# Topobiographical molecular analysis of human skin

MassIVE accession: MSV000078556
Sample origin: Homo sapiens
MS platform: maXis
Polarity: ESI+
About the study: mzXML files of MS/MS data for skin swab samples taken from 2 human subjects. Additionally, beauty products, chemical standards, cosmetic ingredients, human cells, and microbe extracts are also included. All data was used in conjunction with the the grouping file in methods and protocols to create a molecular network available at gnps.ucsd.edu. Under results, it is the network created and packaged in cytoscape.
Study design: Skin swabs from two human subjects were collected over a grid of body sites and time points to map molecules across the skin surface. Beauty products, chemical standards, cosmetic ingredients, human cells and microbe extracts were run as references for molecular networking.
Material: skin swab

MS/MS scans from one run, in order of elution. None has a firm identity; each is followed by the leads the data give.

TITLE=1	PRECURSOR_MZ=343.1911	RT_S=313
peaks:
105.0328	0.322 C7H5O+
106.0380	0.109
135.0423	0.047 C8H7O2+
145.1048	0.097
163.0754	1.000 C10H11O2+
164.0772	0.142
171.1018	0.047 C9H15O3+
184.0661	0.047
237.1473	0.058 C14H21O3+
278.2850	0.082
291.2678	0.068
308.2922	0.375
308.3827	0.047
309.2990	0.126
//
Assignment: Best ion formula, uncertain: C21H27O4+. (p = 0.57)

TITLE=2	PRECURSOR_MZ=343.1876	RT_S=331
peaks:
105.0333	0.473 C7H5O+
106.0330	0.043
106.0489	0.071
149.0592	0.046 C9H9O2+
163.0757	1.000 C10H11O2+
164.0791	0.155
177.1013	0.044
184.0850	0.044
197.1100	0.044
213.1586	0.044
285.1319	0.046
308.1804	0.044
323.2103	0.046
341.2262	0.057
//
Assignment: Best ion formula, uncertain: C21H27O4+. This scan alone may not settle the call. (p = 0.60)

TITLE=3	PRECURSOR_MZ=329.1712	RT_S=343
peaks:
96.9955	0.073
105.0323	0.199 C7H5O+
119.0489	0.202 C8H7O+
149.0588	1.000 C9H9O2+
163.0741	0.306 C10H11O2+
187.1567	0.063
204.0364	0.076
210.1533	0.071
233.1961	0.060
238.9942	0.063
248.2131	0.060
254.2139	0.079
259.0476	0.060
293.2068	0.102
//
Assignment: Best ion formula, uncertain: C20H25O4+. This scan alone may not settle the call. (p = 0.86)

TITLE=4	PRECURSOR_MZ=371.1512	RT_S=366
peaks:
105.0330	1.000 C7H5O+
106.0381	0.153
163.0749	0.830 C10H11O2+
164.0804	0.128
179.0008	0.087
253.0276	0.058
254.0176	0.056
293.0504	0.091
295.0175	0.070
309.0905	0.056
313.0569	0.064
343.6693	0.060
353.2661	0.138
369.1494	0.076
//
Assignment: Best ion formula, uncertain: C21H23O6+. This scan alone may not settle the call. (p = 0.87)

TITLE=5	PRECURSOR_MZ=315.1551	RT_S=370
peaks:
105.0344	0.301 C7H5O+
134.1083	0.064
135.0286	0.064
149.0596	1.000 C9H9O2+
149.0931	0.061
150.0639	0.153
161.1348	0.061
166.1117	0.081
200.0657	0.064
216.1792	0.064
225.0497	0.066
232.2193	0.069
247.0771	0.064
277.2207	0.061
//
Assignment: Best ion formula, uncertain: C19H23O4+. This scan alone may not settle the call. (p = 0.61)

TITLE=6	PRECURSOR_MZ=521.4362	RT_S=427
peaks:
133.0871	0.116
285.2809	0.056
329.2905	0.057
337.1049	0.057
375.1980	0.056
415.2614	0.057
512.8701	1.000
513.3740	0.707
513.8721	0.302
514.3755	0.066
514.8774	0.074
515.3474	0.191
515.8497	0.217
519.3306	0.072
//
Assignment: Best ion formula, uncertain: C29H61O7+.

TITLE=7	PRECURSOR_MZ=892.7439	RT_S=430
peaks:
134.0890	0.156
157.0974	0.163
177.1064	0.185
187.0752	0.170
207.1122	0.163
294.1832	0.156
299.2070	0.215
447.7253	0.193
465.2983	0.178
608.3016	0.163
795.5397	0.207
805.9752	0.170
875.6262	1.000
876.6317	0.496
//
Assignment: Best ion formula, uncertain: C57H98NO6+.

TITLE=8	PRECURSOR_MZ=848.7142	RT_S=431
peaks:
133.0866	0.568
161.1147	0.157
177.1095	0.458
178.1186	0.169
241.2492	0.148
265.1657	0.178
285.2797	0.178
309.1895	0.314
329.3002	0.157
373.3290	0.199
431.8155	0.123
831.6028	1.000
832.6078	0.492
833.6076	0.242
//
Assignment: Best ion formula, uncertain: C48H99NO8P+.

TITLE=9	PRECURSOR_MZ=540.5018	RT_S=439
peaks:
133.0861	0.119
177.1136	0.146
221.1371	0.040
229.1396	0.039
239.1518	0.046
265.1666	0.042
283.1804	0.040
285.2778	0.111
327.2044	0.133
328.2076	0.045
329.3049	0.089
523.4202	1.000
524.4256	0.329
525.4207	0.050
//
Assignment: Best ion formula, uncertain: C33H66NO4+. Some main peaks are unassigned, so the spectrum may be mixed.

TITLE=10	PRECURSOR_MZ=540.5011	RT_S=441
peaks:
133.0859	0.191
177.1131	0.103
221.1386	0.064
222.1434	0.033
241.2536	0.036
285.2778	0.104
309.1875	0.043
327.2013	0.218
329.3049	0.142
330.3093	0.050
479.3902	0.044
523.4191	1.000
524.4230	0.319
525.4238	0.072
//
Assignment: Best ion formula, uncertain: C33H66NO4+. Some main peaks are unassigned, so the spectrum may be mixed.

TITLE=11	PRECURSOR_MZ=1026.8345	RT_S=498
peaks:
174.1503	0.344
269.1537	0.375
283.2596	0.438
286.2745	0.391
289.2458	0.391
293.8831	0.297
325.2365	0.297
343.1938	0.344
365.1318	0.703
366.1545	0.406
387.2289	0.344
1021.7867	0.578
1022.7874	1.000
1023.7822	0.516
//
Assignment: Best ion formula, uncertain: C56H116NO14+. Another ion of the same compound would help confirm this.

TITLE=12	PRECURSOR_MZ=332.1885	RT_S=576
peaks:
105.0326	0.421 C7H5O+
106.0375	0.124
149.0597	1.000 C9H9O2+
150.0630	0.230
159.1122	0.041
163.1044	0.035
240.2652	0.033
295.1851	0.033
//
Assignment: Best ion formula, uncertain: C19H26NO4+. This scan alone may not settle the call. (p = 0.64)
